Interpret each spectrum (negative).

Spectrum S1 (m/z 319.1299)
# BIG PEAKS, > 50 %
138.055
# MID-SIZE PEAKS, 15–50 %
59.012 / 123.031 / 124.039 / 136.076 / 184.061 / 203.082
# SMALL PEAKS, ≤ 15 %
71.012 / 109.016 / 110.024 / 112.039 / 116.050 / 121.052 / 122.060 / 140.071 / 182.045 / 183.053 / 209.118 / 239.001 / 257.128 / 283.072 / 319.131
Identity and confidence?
Ion formula probably C16H19N2O5-. The call may need more than this one scan. Energy setting: 27.5.

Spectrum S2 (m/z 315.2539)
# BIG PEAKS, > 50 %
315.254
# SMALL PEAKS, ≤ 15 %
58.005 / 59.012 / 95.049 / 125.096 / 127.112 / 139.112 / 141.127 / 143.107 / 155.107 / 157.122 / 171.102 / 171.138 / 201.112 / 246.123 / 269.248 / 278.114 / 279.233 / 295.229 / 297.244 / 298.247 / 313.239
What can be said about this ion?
Losses from the precursor: H2O to 297.244, 2 H2O to 279.233. Ion formula probably C18H35O4-. The call may need more than this one scan. Energy setting: 27.5.

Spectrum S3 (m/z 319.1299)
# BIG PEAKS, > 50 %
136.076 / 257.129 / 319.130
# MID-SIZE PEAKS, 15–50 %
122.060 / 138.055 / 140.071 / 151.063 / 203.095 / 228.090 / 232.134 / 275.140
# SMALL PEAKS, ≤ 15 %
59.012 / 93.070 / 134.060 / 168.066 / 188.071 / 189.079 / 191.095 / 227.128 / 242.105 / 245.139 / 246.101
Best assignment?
Losses from the precursor: CO2 to 275.140. Ion formula probably C16H19N2O5-. The call may need more than this one scan. Energy setting: 27.5.

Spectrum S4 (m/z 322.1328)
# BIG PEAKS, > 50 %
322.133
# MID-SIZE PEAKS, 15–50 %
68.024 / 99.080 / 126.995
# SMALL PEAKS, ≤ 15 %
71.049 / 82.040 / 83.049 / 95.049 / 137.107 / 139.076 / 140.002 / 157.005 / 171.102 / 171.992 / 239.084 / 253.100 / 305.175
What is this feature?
Fragment formulas: 253.100 C14H18ClO2-, 140.002 C5H3ClN3-. Likely formula C16H22ClN3O2 ([M-H]-, ion C16H21ClN3O2-). Energy setting: 27.5.

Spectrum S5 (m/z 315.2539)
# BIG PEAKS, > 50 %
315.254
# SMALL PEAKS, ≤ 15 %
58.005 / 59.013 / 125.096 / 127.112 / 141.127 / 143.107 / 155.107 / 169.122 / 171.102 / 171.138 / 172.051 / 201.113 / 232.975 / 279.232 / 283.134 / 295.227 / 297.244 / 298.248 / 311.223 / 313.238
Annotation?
Losses from the precursor: H2O to 297.244. Ion formula probably C18H35O4-. The call may need more than this one scan. Energy setting: 27.5.

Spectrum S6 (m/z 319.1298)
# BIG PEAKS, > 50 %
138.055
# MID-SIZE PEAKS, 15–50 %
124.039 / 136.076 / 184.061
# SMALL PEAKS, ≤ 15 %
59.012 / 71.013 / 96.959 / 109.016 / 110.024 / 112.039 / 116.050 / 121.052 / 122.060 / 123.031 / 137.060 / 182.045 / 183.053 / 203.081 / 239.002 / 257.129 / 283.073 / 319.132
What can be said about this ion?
Ion formula probably C16H19N2O5-. The call may need more than this one scan. Energy setting: 27.5.

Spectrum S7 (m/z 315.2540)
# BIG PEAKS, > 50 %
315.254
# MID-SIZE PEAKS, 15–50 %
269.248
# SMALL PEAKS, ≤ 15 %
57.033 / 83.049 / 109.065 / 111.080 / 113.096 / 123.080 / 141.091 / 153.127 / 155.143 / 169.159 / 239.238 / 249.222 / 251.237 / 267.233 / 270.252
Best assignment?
Losses from the precursor: CH2O2 to 269.248. Assigned ions: 269.248 C17H33O2-, 249.222 C17H29O-. Composition C18H35O4-; not identified further. Energy setting: 27.5.

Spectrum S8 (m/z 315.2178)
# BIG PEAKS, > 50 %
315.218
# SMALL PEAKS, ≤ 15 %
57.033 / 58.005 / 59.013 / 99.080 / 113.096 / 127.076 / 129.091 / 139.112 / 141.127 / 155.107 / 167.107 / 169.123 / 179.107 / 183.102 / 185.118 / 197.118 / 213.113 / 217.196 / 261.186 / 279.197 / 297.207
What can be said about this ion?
Losses from the precursor: H2O to 297.207, 2 H2O to 279.197. Energy setting: 27.5.

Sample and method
Species named by the depositors: Cucurbita moschata
Acquired on: Q Exactive
Study: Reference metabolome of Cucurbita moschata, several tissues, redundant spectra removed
